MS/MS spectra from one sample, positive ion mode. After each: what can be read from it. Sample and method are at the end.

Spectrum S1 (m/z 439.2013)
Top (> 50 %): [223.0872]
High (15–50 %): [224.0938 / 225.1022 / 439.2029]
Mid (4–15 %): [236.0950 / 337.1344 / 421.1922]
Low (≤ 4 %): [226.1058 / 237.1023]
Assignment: Tentative composition C28H27N2O3+. RT 1333 s.
Peak formulas, by exact mass: 439.2029 C28H27N2O3+ precursor; 421.1922 C28H25N2O2+ (H2O lost); 337.1344 C23H17N2O+; 225.1022 C14H13N2O+; 223.0872 C14H11N2O+

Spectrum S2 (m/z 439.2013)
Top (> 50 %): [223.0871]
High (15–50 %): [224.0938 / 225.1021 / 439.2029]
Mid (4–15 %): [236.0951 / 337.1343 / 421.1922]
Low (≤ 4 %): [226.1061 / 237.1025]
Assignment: Tentative composition C28H27N2O3+. RT 1334 s.
Peak formulas, by exact mass: 439.2029 C28H27N2O3+ precursor; 421.1922 C28H25N2O2+ (H2O lost); 337.1343 C23H17N2O+; 225.1021 C14H13N2O+; 223.0871 C14H11N2O+

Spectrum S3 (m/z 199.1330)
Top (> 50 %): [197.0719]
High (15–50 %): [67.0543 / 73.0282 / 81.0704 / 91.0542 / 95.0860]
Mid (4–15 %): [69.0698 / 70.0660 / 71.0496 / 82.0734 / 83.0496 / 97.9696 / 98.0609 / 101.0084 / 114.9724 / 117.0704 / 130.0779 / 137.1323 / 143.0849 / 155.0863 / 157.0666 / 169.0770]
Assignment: Low-mass fragments fit 137.1323 C10H17+, 95.0860 C7H11+, 83.0496 C5H7O+, 81.0704 C6H9+, 73.0282 C3H5O2+, 71.0496 C4H7O+, 69.0698 C5H9+, 67.0543 C5H7+. RT 1339 s.

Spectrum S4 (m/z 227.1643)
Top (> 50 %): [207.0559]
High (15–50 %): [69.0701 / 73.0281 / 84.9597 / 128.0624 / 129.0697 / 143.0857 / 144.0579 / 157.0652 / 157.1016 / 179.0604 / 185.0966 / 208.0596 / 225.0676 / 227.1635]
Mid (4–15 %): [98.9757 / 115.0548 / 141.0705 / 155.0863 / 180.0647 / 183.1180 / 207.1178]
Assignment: Tentative composition C13H23O3+. This spectrum alone may not be enough to confirm it. Some main peaks are unassigned, so the spectrum may be mixed. RT 1340 s.

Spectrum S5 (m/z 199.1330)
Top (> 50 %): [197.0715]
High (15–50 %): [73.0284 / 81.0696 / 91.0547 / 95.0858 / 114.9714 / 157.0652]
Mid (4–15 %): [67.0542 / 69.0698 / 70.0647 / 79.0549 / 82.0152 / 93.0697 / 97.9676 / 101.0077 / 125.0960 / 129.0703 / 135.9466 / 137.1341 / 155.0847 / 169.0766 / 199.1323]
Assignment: Tentative composition C11H19O3+. This spectrum alone may not be enough to confirm it. RT 1341 s.

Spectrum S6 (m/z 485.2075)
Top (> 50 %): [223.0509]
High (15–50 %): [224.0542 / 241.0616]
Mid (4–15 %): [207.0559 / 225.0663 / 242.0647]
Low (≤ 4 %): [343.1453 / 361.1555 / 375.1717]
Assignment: Candidate ion formulas, none certain: C19H38N2O8PS+ (98% of fragment height). RT 1344 s.

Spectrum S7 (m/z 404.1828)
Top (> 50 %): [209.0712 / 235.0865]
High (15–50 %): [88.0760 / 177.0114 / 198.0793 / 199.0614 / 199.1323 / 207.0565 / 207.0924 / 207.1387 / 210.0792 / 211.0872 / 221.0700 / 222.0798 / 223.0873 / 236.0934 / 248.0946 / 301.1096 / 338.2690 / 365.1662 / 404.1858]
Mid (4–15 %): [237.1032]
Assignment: Ion formula C23H27NNaO4+; adduct and structure open. This ion alone may not settle the call. Some main peaks are unassigned, so the spectrum may be mixed. RT 1351 s.

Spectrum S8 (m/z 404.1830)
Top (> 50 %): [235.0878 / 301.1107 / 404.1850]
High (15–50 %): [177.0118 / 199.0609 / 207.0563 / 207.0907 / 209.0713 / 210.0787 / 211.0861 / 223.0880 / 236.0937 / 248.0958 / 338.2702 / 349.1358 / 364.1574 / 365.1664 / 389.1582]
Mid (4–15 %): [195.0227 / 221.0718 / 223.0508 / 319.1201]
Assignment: Ion formula C23H27NNaO4+; adduct and structure open. This ion alone may not settle the call. Some main peaks are unassigned, so the spectrum may be mixed. RT 1353 s.

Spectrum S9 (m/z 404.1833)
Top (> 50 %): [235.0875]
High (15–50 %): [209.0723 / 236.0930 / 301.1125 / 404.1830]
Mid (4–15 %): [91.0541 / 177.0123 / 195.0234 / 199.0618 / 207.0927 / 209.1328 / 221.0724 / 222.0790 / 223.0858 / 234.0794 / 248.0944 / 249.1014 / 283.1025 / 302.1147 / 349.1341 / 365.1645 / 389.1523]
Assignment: Ion formula C23H27NNaO4+; adduct and structure open. This ion alone may not settle the call. Some main peaks are unassigned, so the spectrum may be mixed. RT 1355 s.

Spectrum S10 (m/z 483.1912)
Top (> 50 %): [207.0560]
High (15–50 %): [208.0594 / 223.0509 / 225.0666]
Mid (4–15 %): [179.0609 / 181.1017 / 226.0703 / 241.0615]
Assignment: Candidate ion formulas, none certain: C21H31N4O7S+ (100% of fragment height). RT 1355 s.

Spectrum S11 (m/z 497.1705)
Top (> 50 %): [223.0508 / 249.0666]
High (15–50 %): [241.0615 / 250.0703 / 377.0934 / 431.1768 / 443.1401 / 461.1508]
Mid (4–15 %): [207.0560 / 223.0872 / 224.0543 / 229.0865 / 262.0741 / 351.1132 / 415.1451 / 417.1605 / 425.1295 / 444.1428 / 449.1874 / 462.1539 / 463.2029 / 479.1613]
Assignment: Neutral losses: H2O to 479.1613, 2 H2O to 461.1508, 3 H2O to 443.1401. RT 1361 s.

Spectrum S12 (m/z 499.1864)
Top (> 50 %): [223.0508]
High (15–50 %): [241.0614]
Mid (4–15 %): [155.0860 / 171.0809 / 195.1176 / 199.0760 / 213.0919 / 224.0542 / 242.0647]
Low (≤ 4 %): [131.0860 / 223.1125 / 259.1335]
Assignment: Low-mass fragments fit 155.0860 C12H11+. Candidate ion formulas, none certain: C19H36N2O9PS+ (100% of fragment height); C24H32N2NaO6S+ (100% of fragment height). RT 1372 s.

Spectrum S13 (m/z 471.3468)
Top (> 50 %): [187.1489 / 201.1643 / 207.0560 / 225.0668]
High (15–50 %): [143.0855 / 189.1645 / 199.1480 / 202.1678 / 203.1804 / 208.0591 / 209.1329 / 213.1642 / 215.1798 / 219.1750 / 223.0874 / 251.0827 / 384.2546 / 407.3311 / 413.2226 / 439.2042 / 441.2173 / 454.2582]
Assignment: C30H47O4+; most likely C30H46O4 as [M+H]+. No structure assigned. RT 1377 s.
Peak formulas, by exact mass: 407.3311 C29H43O+ (CH2O2 + H2O lost); 219.1750 C15H23O+; 215.1798 C16H23+; 213.1642 C16H21+; 209.1329 C16H17+; 203.1804 C15H23+; 201.1643 C15H21+; 199.1480 C15H19+; 189.1645 C14H21+; 187.1489 C14H19+; 143.0855 C11H11+

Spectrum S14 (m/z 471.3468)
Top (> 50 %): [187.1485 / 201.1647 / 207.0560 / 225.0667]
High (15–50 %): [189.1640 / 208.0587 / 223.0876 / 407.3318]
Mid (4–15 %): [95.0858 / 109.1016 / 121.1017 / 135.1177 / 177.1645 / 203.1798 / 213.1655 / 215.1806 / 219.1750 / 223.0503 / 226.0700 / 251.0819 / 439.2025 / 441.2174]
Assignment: C30H47O4+; most likely C30H46O4 as [M+H]+. No structure assigned. Some main peaks are unassigned, so the spectrum may be mixed. RT 1379 s.

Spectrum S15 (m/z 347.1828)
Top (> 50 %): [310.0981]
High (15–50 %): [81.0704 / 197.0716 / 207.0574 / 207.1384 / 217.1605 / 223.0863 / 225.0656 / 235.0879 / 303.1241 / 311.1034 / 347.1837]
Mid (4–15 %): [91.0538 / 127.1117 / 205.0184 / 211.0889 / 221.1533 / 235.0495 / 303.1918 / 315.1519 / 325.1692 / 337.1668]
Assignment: Low-mass fragments fit 127.1117 C8H15O+, 91.0538 C7H7+, 81.0704 C6H9+. RT 1380 s.

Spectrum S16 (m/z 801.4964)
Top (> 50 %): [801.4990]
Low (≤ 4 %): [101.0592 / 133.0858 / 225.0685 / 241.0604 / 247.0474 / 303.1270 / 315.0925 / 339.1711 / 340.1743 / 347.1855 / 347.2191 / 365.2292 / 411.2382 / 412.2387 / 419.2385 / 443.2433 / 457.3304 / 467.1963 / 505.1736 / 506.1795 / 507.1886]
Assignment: Tentative composition C40H74NaO14+. This ion alone may not settle the call. RT 1383 s.

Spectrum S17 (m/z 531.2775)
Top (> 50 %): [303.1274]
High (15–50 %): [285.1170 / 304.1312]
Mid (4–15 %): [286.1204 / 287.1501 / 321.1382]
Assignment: Candidate ion formulas, none certain: C30H43O6S+ (90% of fragment height). RT 1390 s.

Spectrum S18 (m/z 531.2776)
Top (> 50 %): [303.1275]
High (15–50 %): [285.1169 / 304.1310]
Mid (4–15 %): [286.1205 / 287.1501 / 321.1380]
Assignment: Candidate ion formulas, none certain: C30H43O6S+ (93% of fragment height). RT 1393 s.

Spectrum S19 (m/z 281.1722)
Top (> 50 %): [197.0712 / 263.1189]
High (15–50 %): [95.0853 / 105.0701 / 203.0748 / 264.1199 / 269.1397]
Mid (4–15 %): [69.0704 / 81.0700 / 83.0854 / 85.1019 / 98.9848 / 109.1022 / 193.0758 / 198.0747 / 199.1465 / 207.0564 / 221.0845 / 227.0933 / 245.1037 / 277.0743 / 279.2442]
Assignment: Low-mass fragments fit 95.0853 C7H11+, 85.1019 C6H13+, 83.0854 C6H11+, 81.0700 C6H9+, 69.0704 C5H9+. RT 1398 s.

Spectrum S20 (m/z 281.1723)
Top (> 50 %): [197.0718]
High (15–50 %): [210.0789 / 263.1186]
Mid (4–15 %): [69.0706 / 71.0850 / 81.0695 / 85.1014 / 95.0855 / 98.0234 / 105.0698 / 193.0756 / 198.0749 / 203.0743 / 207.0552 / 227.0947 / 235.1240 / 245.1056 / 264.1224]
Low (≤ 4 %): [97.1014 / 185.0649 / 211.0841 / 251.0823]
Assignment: Low-mass fragments fit 81.0695 C6H9+, 69.0706 C5H9+. RT 1399 s.

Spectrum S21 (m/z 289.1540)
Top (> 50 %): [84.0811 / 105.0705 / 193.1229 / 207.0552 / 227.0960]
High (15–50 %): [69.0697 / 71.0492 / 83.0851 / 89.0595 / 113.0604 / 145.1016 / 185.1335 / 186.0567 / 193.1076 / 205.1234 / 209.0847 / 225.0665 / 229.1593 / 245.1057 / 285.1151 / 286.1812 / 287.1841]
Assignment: Tentative composition C16H21N2O3+. This scan alone may not settle the call. RT 1400 s.
Peak formulas, by exact mass: 245.1057 C14H15NO3+•; 209.0847 C14H11NO+•; 205.1234 C13H17O2+ (C3H4N2O lost); 193.1229 C12H17O2+ (C4H4N2O lost); 185.1335 C14H17+; 145.1016 C11H13+; 113.0604 C6H9O2+; 105.0705 C8H9+; 84.0811 C5H10N+; 83.0851 C6H11+; 71.0492 C4H7O+; 69.0697 C5H9+

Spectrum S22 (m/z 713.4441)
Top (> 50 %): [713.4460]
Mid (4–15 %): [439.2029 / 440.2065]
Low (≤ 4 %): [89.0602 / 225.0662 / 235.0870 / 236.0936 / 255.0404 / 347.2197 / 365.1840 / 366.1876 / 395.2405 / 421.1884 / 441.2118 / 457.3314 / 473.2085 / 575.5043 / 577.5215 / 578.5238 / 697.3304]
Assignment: Tentative composition C36H66NaO12+. This ion alone may not settle the call. RT 1401 s.

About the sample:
Sample origin: Pseudomonas aurantiaca
Mass spectrometer: maXis
Preparation in this study: Cultures grown in DMBgly, KsB, MM9 or R4 media; extracts analysed by LC-MS/MS on a maXis qTOF.
Study design: Paired omics dataset of Pseudomonas, Streptomyces and Nocardia strains grown in different media, with medium controls and blanks. Metabolites were profiled by LC-MS for molecular networking.
Medium: KsB
Strain: PB-St2
Title: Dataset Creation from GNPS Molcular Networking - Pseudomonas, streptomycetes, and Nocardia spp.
